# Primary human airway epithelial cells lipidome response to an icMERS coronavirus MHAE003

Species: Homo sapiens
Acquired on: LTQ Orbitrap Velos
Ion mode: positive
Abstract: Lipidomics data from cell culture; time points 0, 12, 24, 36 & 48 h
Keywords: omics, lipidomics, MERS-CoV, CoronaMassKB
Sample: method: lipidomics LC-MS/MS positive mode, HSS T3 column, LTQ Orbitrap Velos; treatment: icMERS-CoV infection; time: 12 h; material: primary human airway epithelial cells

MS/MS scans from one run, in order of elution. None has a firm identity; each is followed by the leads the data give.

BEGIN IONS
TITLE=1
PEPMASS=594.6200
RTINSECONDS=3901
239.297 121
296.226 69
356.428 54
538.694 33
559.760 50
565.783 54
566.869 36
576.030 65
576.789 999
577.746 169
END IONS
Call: Likely inorganic or metal-containing ion.

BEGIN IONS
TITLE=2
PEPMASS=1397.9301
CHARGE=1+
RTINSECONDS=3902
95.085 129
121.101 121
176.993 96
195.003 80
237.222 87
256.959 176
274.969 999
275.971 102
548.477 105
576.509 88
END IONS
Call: A weak lead: CL 66:4, C75H138O17P2, [M+Na]+. What was isolated is the M+2 isotope of that ion.

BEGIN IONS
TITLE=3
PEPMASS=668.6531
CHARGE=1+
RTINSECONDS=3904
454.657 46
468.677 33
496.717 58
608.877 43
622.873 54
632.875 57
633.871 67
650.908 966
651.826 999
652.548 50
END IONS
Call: Likely inorganic or metal-containing ion.

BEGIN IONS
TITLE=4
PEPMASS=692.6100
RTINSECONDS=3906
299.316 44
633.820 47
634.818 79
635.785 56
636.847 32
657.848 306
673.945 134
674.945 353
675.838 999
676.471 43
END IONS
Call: Likely inorganic or metal-containing ion.

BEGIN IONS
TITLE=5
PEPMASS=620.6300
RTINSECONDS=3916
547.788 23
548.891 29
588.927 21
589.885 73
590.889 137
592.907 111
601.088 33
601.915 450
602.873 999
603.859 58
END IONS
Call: Likely inorganic or metal-containing ion.

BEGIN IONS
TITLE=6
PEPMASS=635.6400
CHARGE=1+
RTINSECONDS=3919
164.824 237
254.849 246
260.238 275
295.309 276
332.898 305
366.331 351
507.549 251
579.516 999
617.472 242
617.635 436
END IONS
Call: Likely inorganic or metal-containing ion.

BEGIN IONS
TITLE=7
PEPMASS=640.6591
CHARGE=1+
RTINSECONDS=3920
300.326 70 C19H42NO+
324.363 112 C22H46N+
352.394 76 C24H50N+
356.389 102 C23H50NO+
370.368 608 C23H48NO2+
380.425 174 C26H54N+
426.431 999 C27H56NO2+
440.447 64 C28H58NO2+
606.655 76
640.662 429 precursor
END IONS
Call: Best ion formula, uncertain: C41H86NO3+.

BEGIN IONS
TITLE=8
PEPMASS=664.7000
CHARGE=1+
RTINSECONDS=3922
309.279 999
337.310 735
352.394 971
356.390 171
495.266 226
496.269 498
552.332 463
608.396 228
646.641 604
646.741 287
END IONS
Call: Likely inorganic or metal-containing ion. This scan alone may not settle the call.

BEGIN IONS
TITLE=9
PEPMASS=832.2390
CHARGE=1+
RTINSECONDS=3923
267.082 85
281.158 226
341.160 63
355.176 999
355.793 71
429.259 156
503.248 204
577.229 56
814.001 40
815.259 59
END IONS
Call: Likely siloxane background ion. This scan alone may not settle the call.

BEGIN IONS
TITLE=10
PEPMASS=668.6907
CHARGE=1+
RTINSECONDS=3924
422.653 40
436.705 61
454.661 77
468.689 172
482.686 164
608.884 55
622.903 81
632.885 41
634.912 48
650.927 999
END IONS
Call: Likely inorganic or metal-containing ion.

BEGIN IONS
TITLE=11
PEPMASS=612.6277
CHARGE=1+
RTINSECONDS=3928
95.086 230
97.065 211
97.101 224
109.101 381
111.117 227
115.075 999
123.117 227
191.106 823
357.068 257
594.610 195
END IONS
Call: Formula candidates: C39H82NO3+ 0.28. Low-mass fragments fit 123.117 C9H15+, 111.117 C8H15+, 109.101 C8H13+, 97.101 C7H13+, 95.086 C7H11+.

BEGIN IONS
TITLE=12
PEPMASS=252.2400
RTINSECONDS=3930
96.081 24
98.097 46 C6H12N+
113.107 22
138.128 59 C9H16N+
140.144 999 C9H18N+
153.139 464 C9H17N2+ loss of C6H13N
155.155 42 C9H19N2+ loss of C6H11N
180.175 99 C12H22N+ loss of C3H8N2
195.186 169 C12H23N2+ loss of C3H7N
235.217 19
END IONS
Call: C15H30N3+; most likely C15H29N3 as [M+H]+. No structure assigned.

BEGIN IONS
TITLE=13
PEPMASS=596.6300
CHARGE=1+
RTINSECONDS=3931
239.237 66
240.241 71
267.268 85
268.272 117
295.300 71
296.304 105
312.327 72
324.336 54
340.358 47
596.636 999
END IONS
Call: Likely inorganic or metal-containing ion. This scan alone may not settle the call.

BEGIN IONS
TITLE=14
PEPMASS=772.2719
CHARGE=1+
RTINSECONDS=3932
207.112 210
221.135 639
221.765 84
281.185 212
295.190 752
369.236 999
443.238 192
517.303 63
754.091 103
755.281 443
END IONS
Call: Likely siloxane background ion. This scan alone may not settle the call.

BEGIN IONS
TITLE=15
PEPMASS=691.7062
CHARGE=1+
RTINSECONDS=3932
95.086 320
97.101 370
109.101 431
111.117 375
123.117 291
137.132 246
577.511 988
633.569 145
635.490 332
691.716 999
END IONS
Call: Low-mass fragments fit 137.132 C10H17+, 123.117 C9H15+, 111.117 C8H15+, 109.101 C8H13+, 97.101 C7H13+, 95.086 C7H11+.

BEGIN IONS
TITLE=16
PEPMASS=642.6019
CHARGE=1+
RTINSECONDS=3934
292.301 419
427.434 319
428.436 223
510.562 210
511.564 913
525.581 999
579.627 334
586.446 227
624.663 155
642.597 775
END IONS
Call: Neutral losses: C5H8O4 to 510.562.

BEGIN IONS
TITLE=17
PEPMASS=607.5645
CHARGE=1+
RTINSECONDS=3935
95.086 642 C7H11+
97.101 332 C7H13+
109.101 461 C8H13+
111.117 200 C8H15+
123.117 271 C9H15+
137.133 133 C10H17+
249.258 63 C18H33+
267.268 247 C18H35O+
268.272 72
607.567 999 precursor
END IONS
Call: The ion is C39H75O4+.

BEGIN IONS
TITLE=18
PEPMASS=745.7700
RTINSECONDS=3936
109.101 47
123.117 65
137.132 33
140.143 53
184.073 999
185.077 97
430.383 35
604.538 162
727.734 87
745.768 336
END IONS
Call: Low-mass fragments fit 140.143 C9H18N+, 123.117 C9H15+.

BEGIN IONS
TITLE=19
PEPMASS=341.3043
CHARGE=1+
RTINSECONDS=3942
95.086 193 C7H11+
97.101 111 C7H13+
103.075 27 C5H11O2+
109.101 136 C8H13+
111.117 39 C8H15+
123.117 70 C9H15+
137.133 27 C10H17+
267.268 20 C18H35O+ loss of C3H6O2
285.279 104 C18H37O2+ loss of C3H4O
341.305 999 precursor
END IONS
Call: Probably MG 18:0, C21H42O4, as [M+H-H2O]+.

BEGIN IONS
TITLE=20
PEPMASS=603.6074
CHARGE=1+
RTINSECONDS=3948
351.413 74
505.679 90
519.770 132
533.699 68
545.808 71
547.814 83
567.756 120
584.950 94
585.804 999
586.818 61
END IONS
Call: Likely inorganic or metal-containing ion.

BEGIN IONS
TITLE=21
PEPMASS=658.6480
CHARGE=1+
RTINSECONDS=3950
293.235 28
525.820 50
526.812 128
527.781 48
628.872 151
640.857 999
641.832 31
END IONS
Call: The ion is C44H84NO2+. This scan alone may not settle the call. Much of the strong signal is not assigned to this ion.

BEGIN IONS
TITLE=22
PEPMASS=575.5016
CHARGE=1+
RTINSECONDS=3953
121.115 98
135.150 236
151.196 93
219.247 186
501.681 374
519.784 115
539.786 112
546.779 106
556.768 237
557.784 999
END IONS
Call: Likely inorganic or metal-containing ion.

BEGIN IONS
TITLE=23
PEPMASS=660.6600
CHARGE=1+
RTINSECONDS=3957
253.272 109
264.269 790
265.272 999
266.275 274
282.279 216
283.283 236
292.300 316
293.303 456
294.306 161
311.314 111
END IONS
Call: Best ion formula, uncertain: C44H84NO2+. What was isolated is the M+2 isotope of that ion.

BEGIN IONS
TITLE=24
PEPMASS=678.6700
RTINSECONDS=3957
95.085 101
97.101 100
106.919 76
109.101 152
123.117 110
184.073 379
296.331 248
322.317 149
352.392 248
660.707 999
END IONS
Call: Low-mass fragments fit 123.117 C9H15+, 109.101 C8H13+, 97.101 C7H13+, 95.085 C7H11+.

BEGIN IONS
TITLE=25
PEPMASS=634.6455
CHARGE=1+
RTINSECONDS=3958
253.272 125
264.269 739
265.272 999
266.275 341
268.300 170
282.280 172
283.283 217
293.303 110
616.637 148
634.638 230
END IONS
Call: Likely inorganic or metal-containing ion. This scan alone may not settle the call.

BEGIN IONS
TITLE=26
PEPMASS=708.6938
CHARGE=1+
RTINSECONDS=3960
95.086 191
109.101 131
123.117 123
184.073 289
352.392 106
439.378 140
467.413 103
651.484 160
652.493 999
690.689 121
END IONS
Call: Low-mass fragments fit 123.117 C9H15+, 109.101 C8H13+, 95.086 C7H11+.

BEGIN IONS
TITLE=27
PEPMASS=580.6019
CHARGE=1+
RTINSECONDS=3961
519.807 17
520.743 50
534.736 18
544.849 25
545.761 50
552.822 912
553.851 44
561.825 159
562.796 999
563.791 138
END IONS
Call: The ion is C38H78NO2+. This scan alone may not settle the call.

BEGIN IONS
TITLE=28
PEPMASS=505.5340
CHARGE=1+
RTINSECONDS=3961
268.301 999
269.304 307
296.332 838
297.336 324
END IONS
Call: Best ion formula, uncertain: C35H69O+. This scan alone may not settle the call. Much of the strong signal is not assigned to this ion.

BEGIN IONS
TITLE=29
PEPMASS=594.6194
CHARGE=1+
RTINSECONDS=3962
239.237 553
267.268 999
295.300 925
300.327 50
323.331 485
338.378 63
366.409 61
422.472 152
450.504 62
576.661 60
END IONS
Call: Formula candidates: C39H80NO2+ 0.61. Top candidate: [M+H]+ of C39H79NO2. Under C39H80NO2+: main product ions: 450.504 C31H64N+, 422.472 C29H60N+, 366.409 C25H52N+, 338.378 C23H48N+, 323.331 C22H43O+, 300.327 C19H42NO+, 295.300 C20H39O+, 267.268 C18H35O+, 239.237 C16H31O+.

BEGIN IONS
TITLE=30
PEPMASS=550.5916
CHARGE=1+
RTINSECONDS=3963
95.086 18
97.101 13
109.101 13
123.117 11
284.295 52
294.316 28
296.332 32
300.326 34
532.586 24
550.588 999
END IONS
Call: Formula candidates: C37H76NO+ 0.85. Top candidate: [M+H]+ of C37H75NO. Under C37H76NO+: fragment formulas: 300.326 C19H42NO+, 296.332 C20H42N+, 294.316 C20H40N+, 284.295 C18H38NO+, 123.117 C9H15+, 109.101 C8H13+, 97.101 C7H13+, 95.086 C7H11+.

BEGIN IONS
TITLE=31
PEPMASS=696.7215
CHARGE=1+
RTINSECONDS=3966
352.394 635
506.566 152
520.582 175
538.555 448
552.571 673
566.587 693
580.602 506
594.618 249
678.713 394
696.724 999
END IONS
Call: Likely inorganic or metal-containing ion.

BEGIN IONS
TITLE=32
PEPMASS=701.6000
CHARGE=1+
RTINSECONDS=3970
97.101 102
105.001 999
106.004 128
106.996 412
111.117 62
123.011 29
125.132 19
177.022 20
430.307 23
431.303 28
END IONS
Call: Low-mass fragments fit 111.117 C8H15+, 97.101 C7H13+.

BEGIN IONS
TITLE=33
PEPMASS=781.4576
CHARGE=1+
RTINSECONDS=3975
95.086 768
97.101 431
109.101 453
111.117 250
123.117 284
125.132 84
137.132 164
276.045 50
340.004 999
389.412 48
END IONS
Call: Low-mass fragments fit 137.132 C10H17+, 125.132 C9H17+, 123.117 C9H15+, 111.117 C8H15+, 109.101 C8H13+, 97.101 C7H13+, 95.086 C7H11+.

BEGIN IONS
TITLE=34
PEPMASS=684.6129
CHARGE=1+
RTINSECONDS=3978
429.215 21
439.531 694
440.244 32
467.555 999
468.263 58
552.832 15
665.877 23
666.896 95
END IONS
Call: The ion is C41H82NO6+. This scan alone may not settle the call.
